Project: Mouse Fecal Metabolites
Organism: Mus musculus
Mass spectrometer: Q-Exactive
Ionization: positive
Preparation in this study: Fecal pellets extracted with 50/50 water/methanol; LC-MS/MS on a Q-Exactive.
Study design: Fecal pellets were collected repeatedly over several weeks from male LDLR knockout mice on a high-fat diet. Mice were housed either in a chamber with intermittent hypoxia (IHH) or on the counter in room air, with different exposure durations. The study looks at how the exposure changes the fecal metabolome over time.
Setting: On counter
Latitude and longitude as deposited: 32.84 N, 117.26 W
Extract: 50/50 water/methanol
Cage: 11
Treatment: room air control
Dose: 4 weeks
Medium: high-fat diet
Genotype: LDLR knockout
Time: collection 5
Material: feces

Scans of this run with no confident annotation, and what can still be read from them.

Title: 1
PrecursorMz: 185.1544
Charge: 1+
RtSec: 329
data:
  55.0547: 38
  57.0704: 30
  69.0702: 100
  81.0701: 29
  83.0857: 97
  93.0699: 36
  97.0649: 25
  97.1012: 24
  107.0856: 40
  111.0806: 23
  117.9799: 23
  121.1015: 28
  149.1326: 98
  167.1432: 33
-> Mass differences fit H2O to 167.1432, 2 H2O to 149.1326. [M+H]+ of C11H20O2; probably delta-Undecalactone, CCCCCCC1CCCC(=O)O1 or a near isomer. (p = 0.79).
Candidates, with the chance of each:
  delta-Undecalactone, CCCCCCC1CCCC(=O)O1 as [M+H]+ 21%
  11-hydroxyundecanoic acid, O=C(O)CCCCCCCCCCO as [M+H-H2O]+ 6%
  CCCCCCC1(C)CCC(=O)O1 as [M+H]+ 4%
  not listed 69%

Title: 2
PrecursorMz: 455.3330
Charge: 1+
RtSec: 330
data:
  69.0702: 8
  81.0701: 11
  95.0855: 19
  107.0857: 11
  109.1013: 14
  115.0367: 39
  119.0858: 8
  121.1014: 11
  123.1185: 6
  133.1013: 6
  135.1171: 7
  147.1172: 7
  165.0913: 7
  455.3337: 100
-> Tentative composition C24H48NaO6+. (p = 0.70)

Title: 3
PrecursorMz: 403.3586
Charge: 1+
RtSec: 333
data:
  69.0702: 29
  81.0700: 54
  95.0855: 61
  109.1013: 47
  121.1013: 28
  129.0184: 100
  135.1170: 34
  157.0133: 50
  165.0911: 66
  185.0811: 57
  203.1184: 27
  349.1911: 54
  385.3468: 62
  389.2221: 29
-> Mass differences fit H2O to 385.3468. Fragments with one fitting formula: 135.1170 C10H15+, 109.1013 C8H13+, 95.0855 C7H11+, 81.0700 C6H9+, 69.0702 C5H9+.

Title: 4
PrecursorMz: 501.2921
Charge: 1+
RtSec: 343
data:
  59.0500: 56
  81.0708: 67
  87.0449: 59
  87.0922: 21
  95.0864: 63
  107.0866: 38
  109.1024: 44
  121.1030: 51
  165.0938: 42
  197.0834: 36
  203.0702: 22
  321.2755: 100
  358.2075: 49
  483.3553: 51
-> Fragments with one fitting formula: 107.0866 C8H11+, 95.0864 C7H11+, 87.0449 C4H7O2+, 81.0708 C6H9+, 59.0500 C3H7O+.

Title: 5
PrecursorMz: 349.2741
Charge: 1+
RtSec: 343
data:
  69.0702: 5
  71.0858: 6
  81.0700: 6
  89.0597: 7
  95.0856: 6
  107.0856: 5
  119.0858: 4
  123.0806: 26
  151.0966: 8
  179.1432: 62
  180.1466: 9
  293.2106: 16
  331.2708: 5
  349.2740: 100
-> Mass differences fit C4H8 to 293.2106. Tentative composition C22H37O3+. (p = 0.77)

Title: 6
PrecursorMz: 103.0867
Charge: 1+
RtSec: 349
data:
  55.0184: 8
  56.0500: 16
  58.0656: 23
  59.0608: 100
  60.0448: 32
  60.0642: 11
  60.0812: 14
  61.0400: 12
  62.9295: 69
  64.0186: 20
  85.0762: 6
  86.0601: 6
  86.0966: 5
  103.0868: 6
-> Mass differences fit C3H6 to 61.0400, HNCO to 60.0812, CH3NO to 58.0656. Likely formula C4H10N2O ([M+H]+, ion C4H11N2O+). (p = 0.82)

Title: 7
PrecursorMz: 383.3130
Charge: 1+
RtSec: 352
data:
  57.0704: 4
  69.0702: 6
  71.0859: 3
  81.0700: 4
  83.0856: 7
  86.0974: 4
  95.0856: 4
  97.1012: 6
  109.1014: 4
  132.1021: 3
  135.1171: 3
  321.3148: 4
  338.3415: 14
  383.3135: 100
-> Fragments with one fitting formula: 97.1012 C7H13+, 95.0856 C7H11+, 83.0856 C6H11+, 81.0700 C6H9+, 69.0702 C5H9+.

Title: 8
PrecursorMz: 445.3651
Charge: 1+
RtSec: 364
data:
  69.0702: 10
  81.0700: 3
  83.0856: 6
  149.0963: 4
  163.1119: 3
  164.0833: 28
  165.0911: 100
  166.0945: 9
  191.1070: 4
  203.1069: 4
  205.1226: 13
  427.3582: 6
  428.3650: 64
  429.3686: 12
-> Likely formula C29H48O3 ([M+H]+, ion C29H49O3+). (p = 0.88).
Candidates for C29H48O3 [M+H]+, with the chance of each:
  Cc1c(C)c2c(c(C)c1O)CC(=O)C(C)(CCCC(C)CCCC(C)CCCC(C)C)O2 17%
  Cc1c(C)c2c(c(C)c1O)CCC(C)(CCCC(C)CCCC(C)CCCC1(C)CO1)O2 (in silico) 6%
  not listed 77%

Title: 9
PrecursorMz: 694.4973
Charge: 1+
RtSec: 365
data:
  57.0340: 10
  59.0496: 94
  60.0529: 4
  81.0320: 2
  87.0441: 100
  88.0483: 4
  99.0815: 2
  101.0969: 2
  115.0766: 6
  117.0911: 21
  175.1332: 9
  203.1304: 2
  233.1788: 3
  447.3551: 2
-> Fragments with one fitting formula: 87.0441 C4H7O2+, 59.0496 C3H7O+, 57.0340 C3H5O+.

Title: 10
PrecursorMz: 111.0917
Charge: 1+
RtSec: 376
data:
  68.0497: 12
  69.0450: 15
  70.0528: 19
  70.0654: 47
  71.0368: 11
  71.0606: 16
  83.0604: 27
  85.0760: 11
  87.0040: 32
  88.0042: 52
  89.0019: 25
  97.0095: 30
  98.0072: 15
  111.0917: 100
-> Mass differences fit C2H4 to 83.0604, C3H6 to 69.0450. Ion formula C6H11N2+; adduct and structure open.

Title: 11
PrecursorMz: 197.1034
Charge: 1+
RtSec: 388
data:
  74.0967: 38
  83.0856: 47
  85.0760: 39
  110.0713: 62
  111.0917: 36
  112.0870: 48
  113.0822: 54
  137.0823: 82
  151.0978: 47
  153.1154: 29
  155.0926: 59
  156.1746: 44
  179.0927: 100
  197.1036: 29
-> Mass differences fit H2O to 179.0927, C2H2O to 155.0926, CH2O2 to 151.0978, C2H4O2 to 137.0823. Tentative composition C8H13N4O2+. (p = 0.72)

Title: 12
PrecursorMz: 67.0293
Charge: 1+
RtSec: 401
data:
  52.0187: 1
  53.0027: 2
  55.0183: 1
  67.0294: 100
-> Ion formula C3H3N2+; adduct and structure open. May be an in-source fragment.

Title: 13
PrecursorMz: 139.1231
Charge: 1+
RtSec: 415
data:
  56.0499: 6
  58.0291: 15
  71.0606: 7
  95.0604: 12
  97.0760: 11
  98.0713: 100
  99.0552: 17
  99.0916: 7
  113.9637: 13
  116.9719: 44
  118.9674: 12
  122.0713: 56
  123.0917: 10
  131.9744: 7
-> Mass differences fit C3H6 to 97.0760. Tentative composition C8H15N2+. Another ion of the same compound would help confirm this. Much of the strong signal is not assigned to this ion.

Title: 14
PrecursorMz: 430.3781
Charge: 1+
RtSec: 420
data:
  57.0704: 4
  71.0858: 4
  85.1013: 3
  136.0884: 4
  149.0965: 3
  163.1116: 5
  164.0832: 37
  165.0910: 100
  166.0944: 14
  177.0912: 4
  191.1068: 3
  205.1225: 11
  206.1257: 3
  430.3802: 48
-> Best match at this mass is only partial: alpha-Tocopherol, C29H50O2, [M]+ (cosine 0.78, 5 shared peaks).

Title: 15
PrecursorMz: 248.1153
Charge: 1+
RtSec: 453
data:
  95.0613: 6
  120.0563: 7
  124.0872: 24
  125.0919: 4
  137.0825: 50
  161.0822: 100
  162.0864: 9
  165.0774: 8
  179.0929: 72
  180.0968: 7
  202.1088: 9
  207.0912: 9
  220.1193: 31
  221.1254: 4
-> Tentative composition C11H14N5O2+. (p = 0.61)

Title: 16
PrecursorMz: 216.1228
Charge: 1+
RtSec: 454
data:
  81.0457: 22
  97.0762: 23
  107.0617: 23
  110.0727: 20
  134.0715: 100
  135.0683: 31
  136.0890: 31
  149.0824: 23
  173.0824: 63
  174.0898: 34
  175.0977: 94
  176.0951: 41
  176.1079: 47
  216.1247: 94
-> Ion formula C11H14N5+; adduct and structure open. A better scan would help confirm this. (p = 0.91)

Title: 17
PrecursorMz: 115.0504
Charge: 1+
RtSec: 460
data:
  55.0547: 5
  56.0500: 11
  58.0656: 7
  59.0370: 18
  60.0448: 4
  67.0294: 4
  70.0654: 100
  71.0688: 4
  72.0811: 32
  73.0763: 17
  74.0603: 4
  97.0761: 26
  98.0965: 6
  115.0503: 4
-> Tentative composition C4H7N2O2+. This spectrum alone may not be enough to confirm it. Much of the strong signal is not assigned to this ion.

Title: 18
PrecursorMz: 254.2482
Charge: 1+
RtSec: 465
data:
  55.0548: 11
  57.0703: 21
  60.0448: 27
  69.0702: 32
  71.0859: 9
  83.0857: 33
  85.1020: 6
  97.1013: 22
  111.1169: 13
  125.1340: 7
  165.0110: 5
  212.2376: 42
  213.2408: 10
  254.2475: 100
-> Mass differences fit C2H2O to 212.2376. Likely formula C16H31NO ([M+H]+, ion C16H32NO+). (p = 0.81)

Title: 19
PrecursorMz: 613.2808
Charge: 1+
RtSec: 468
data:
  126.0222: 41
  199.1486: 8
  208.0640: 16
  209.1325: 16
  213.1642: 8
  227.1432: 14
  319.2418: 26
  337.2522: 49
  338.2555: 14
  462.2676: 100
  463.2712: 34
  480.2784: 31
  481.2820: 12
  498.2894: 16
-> Tentatively 3-Sulfocholyltaurine, CC(CCC(=O)NCCS(=O)(=O)O)C1CCC2C3C(O)CC4CC(OS(=O)(=O)O)CCC4(C)C3CC(O)C12C or a related isomer (C26H45NO10S2, [M+NH4]+). Likely class: Steroids and steroid derivatives. (p = 0.52).
Candidates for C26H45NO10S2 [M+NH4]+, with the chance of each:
  3-Sulfocholyltaurine, CC(CCC(=O)NCCS(=O)(=O)O)C1CCC2C3C(O)CC4CC(OS(=O)(=O)O)CCC4(C)C3CC(O)C12C 28%
  CC(CCC(=O)NCCS(=O)(=O)O)C1CCC2C3C(OS(=O)(=O)O)CC4CC(O)CCC4(C)C3CC(O)C12C 14%
  CC(CCC(=O)NCCS(=O)(=O)O)C1CCC2C3C(O)CC4CC(O)CCC4(C)C3CC(OS(=O)(=O)O)C12C (in silico) 3%
  not listed 55%

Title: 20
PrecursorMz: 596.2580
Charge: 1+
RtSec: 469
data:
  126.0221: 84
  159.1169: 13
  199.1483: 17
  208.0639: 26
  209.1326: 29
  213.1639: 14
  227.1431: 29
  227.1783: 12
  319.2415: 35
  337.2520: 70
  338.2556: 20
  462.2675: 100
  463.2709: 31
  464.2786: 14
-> Tentatively 3-Sulfocholyltaurine, CC(CCC(=O)NCCS(=O)(=O)O)C1CCC2C3C(O)CC4CC(OS(=O)(=O)O)CCC4(C)C3CC(O)C12C or a related isomer (C26H45NO10S2, [M+H]+). Likely class: Steroids and steroid derivatives. (p = 0.52).
Candidates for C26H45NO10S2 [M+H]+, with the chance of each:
  3-Sulfocholyltaurine, CC(CCC(=O)NCCS(=O)(=O)O)C1CCC2C3C(O)CC4CC(OS(=O)(=O)O)CCC4(C)C3CC(O)C12C 40%
  CC(CCC(=O)NCCS(=O)(=O)O)C1CCC2C3C(OS(=O)(=O)O)CC4CC(O)CCC4(C)C3CC(O)C12C 13%
  CC(CCC(=O)NCCS(=O)(=O)O)C1CCC2C3C(OS(=O)(=O)O)C(O)C4CC(O)CCC4(C)C3CCC12C 6%
  not listed 41%

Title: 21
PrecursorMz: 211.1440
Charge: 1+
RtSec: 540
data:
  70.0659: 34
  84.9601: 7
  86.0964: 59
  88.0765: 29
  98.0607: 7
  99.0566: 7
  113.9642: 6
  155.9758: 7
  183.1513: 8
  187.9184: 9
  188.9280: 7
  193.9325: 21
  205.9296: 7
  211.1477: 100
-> Fragments with one fitting formula: 98.0607 C5H8NO+, 88.0765 C4H10NO+, 86.0964 C5H12N+, 70.0659 C4H8N+. Ranked ion formulas (unconfirmed): C11H19N2O2+, score 0.37.
